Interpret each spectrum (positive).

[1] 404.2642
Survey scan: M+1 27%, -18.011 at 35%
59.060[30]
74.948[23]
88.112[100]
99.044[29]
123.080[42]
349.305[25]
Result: Best ion formula, uncertain: C20H38NO7+. This scan alone may not settle the call. Confidence 0.86. Observed at 1664 s. Collision energy 30.
Annotated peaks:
  88.112: C5H14N+
  99.044: C5H7O2+
  123.080: C8H11O+

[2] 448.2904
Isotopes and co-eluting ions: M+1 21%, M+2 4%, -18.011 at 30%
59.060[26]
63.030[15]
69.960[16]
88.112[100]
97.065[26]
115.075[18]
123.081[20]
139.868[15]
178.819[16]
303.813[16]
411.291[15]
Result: Composition C22H42NO8+; not identified further. This scan alone may not settle the call. Confidence 0.91. Observed at 1664 s. Collision energy 30.
Annotated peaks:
  97.065: C6H9O+
  115.075: C6H11O2+
  123.081: C8H11O+

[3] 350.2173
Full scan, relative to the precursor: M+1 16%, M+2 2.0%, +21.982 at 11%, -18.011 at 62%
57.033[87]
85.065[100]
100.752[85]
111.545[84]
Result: Best ion formula, uncertain: C16H32NO7+. This scan alone may not settle the call. Confidence 0.86. Observed at 1663 s. Collision energy 30.
Annotated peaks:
  57.033: C3H5O+
  85.065: C5H9O+

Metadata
Organism: Caenorhabditis elegans
Mass spectrometer: Thermo Orbitrap ID-X Tribrid
Study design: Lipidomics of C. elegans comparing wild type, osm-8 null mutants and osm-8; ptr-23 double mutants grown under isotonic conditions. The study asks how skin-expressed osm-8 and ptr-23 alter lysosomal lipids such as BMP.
Time: day 1 adult
Method: positive mode lipidomics, C18
Material: whole worms (day 1 adults)
Genotype: osm-8(dr170) mutant
Medium: NGM plates with OP50, 51 mM NaCl
Data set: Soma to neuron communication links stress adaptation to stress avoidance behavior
